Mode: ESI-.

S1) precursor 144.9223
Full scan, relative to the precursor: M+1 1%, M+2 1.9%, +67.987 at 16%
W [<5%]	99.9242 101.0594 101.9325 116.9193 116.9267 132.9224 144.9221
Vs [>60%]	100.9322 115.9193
Likely inorganic or metal-containing ion. Eluted at 8.1 min. Energy setting: 21.5.

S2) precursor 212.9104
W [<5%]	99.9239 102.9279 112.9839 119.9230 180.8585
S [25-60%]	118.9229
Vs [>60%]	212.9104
Likely inorganic or metal-containing ion. Eluted at 8.1 min. Energy setting: 21.5.

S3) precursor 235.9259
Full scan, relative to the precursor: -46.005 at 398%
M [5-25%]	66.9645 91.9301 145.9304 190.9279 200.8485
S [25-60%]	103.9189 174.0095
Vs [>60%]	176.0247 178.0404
Likely inorganic or metal-containing ion. This scan alone may not settle the call. Eluted at 8.1 min. Energy setting: 21.5.

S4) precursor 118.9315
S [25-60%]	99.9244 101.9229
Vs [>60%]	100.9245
Likely inorganic or metal-containing ion. The spectrum may be mixed. Eluted at 8.1 min. Energy setting: 21.5.

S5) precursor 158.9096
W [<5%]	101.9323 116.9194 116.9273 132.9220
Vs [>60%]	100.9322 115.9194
Likely inorganic or metal-containing ion. The spectrum may be mixed. Eluted at 8.1 min. Energy setting: 21.5.

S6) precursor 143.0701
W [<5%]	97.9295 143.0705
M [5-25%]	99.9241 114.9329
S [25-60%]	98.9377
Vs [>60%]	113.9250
Likely inorganic or metal-containing ion. The spectrum may be mixed. Eluted at 8.1 min. Energy setting: 21.5.

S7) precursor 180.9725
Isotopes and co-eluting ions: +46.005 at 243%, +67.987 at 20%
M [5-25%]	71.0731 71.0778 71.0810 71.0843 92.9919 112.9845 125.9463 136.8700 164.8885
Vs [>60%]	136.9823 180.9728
Likely inorganic or metal-containing ion. Eluted at 8.1 min. Energy setting: 21.5.

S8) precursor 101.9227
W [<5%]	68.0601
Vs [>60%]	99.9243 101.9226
Likely inorganic or metal-containing ion. This scan alone may not settle the call. The spectrum may be mixed. Eluted at 8.1 min. Energy setting: 21.5.

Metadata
Source: Solanum lycopersicum
Mass spectrometer: Thermo Q Exactive Plus Orbitrap
Preparation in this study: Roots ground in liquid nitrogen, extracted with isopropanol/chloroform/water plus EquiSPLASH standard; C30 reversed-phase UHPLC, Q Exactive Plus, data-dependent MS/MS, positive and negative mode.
Material: roots
Strain: Moneymaker
Treatment: hypoxia (48 h waterlogging)
Extract: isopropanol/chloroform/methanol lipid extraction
Method: C30 reversed phase, negative mode
Title: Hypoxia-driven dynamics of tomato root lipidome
